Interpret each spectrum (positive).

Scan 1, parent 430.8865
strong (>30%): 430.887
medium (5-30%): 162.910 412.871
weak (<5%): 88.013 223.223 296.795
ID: Likely inorganic or metal-containing ion. Observed at 20.9 min.

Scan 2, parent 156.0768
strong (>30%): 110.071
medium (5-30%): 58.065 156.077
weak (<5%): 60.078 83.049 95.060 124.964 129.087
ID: Likely histidine, NC(Cc1c[nH]cn1)C(=O)O (C6H9N3O2, [M+H]+). Observed at 19.1 min.
Structure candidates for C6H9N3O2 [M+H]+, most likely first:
- histidine, NC(Cc1c[nH]cn1)C(=O)O (90%)
- something else (10%)
Peak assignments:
- 58.065 C3H8N+ (C3H2N2O2 lost)
- 83.049 C5H7O+ (CH3N3O lost)
- 110.071 C5H8N3+ histidine immonium
- 156.077 C6H10N3O2+ (precursor)

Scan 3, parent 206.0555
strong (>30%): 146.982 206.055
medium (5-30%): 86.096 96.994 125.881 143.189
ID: Tentatively Phosphocholine, C[N+](C)(C)CCOP(=O)([O-])O (C5H14NO4P, [M+Na]+). Likely class: Organic phosphonic acids and derivatives. Observed at 23.0 min.
Structure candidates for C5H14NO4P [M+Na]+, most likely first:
- Phosphocholine, C[N+](C)(C)CCOP(=O)([O-])O (68%)
- [(1R)-1-hydroxy-2-(trimethylamino)ethyl]phosphonate, C[N+](C)(C)CC(O)P(=O)([O-])O (4%)
- something else (28%)
Peak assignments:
- 86.096 C5H12N+ (H2NaO4P lost)
- 146.982 C2H5NaO4P+ (C3H9N lost)
- 206.055 C5H14NNaO4P+ (precursor)

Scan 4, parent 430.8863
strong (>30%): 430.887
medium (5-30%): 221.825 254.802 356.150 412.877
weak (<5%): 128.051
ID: Likely inorganic or metal-containing ion. Observed at 22.0 min.

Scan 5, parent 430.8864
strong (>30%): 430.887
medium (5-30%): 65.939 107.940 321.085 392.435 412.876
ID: Likely inorganic or metal-containing ion. Observed at 22.9 min.

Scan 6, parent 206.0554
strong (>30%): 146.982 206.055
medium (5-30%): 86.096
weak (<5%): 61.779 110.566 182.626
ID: Likely Phosphocholine, C[N+](C)(C)CCOP(=O)([O-])O or a close isomer (C5H14NO4P, [M+Na]+). Observed at 22.1 min.
Structure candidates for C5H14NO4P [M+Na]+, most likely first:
- Phosphocholine, C[N+](C)(C)CCOP(=O)([O-])O (45%)
- something else (55%)
Peak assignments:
- 86.096 C5H12N+ (H2NaO4P lost)
- 146.982 C2H5NaO4P+ (C3H9N lost)
- 206.055 C5H14NNaO4P+ (precursor)

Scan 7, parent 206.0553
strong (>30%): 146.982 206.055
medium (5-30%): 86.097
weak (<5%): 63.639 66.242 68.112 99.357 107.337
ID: Tentatively Phosphocholine, C[N+](C)(C)CCOP(=O)([O-])O (C5H14NO4P, [M+Na]+). Likely class: Organic phosphoric acids and derivatives. Observed at 18.8 min.
Structure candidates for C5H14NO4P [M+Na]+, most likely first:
- Phosphocholine, C[N+](C)(C)CCOP(=O)([O-])O (57%)
- something else (43%)
Peak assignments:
- 86.097 C5H12N+ (H2NaO4P lost)
- 146.982 C2H5NaO4P+ (C3H9N lost)
- 206.055 C5H14NNaO4P+ (precursor)

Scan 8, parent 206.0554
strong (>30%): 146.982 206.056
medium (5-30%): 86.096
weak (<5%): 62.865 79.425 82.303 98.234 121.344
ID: Likely Phosphocholine, C[N+](C)(C)CCOP(=O)([O-])O or a close isomer (C5H14NO4P, [M+Na]+). Likely class: Organic phosphoric acids and derivatives. Observed at 21.0 min.
Structure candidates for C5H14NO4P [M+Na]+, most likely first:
- Phosphocholine, C[N+](C)(C)CCOP(=O)([O-])O (45%)
- something else (55%)
Peak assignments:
- 86.096 C5H12N+ (H2NaO4P lost)
- 146.982 C2H5NaO4P+ (C3H9N lost)
- 206.056 C5H14NNaO4P+ (precursor)

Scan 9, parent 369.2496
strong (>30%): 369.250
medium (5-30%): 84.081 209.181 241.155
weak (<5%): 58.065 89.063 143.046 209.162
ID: Best ion formula, uncertain: C18H33N4O4+. This scan alone may not settle the call. Observed at 20.2 min.
Peak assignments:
- 58.065 C3H8N+
- 84.081 C5H10N+
- 143.046 C5H7N2O3+
- 209.162 C7H21N4O3+ (C11H12O lost)
- 241.155 C12H21N2O3+ (C6H12N2O lost)
- 369.250 C18H33N4O4+ (precursor)

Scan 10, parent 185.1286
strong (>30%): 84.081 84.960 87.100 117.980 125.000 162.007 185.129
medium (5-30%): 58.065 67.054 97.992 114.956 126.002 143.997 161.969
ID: Best ion formula, uncertain: C9H17N2O2+. The call may need more than this one scan. Observed at 20.4 min.

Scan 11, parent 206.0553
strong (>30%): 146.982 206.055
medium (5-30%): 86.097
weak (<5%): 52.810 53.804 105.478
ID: Likely Phosphocholine, C[N+](C)(C)CCOP(=O)([O-])O or a close isomer (C5H14NO4P, [M+Na]+). Likely class: Organic phosphoric acids and derivatives. Observed at 20.3 min.
Structure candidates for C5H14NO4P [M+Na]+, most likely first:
- Phosphocholine, C[N+](C)(C)CCOP(=O)([O-])O (45%)
- something else (55%)
Peak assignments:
- 86.097 C5H12N+ (H2NaO4P lost)
- 146.982 C2H5NaO4P+ (C3H9N lost)
- 206.055 C5H14NNaO4P+ (precursor)

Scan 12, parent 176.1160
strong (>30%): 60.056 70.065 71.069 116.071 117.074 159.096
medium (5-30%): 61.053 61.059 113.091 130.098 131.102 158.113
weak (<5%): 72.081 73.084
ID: Low-mass fragments fit 116.071 C5H10NO2+, 70.065 C4H8N+. Possible markers: 70.065 (proline immonium). No confident formula. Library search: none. Observed at 18.7 min.

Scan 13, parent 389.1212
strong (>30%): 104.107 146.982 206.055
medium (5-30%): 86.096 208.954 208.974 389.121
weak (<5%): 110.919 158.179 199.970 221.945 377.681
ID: Likely Phosphocholine, C[N+](C)(C)CCOP(=O)([O-])O (C5H14NO4P, [2M+Na]+). This ion alone may not settle the call. Observed at 17.8 min.
Peak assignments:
- 86.096 C5H12N+
- 104.107 C5H14NO+ choline
- 206.055 C5H14NNaO4P+ (C5H14NO4P lost)
- 389.121 C10H28N2NaO8P2+ (precursor)

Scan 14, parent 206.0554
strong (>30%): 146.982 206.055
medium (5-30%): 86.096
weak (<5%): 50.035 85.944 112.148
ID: Tentatively Phosphocholine, C[N+](C)(C)CCOP(=O)([O-])O (C5H14NO4P, [M+Na]+). Observed at 20.0 min.
Structure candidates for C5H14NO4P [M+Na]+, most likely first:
- Phosphocholine, C[N+](C)(C)CCOP(=O)([O-])O (68%)
- something else (32%)
Peak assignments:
- 86.096 C5H12N+ (H2NaO4P lost)
- 146.982 C2H5NaO4P+ (C3H9N lost)
- 206.055 C5H14NNaO4P+ (precursor)

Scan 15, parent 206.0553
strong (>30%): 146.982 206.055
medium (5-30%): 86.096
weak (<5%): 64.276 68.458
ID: Tentatively Phosphocholine, C[N+](C)(C)CCOP(=O)([O-])O (C5H14NO4P, [M+Na]+). Observed at 18.0 min.
Structure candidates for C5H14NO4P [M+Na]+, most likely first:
- Phosphocholine, C[N+](C)(C)CCOP(=O)([O-])O (57%)
- something else (43%)
Peak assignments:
- 86.096 C5H12N+ (H2NaO4P lost)
- 146.982 C2H5NaO4P+ (C3H9N lost)
- 206.055 C5H14NNaO4P+ (precursor)

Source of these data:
Mass spectrometer: Q Exactive HF
Preparation in this study: Untargeted LC-MS on Q Exactive HF with data-dependent acquisition, reversed-phase and HILIC, positive mode.
Run type: pooled QC
Method: HILIC, positive mode, DDA
Data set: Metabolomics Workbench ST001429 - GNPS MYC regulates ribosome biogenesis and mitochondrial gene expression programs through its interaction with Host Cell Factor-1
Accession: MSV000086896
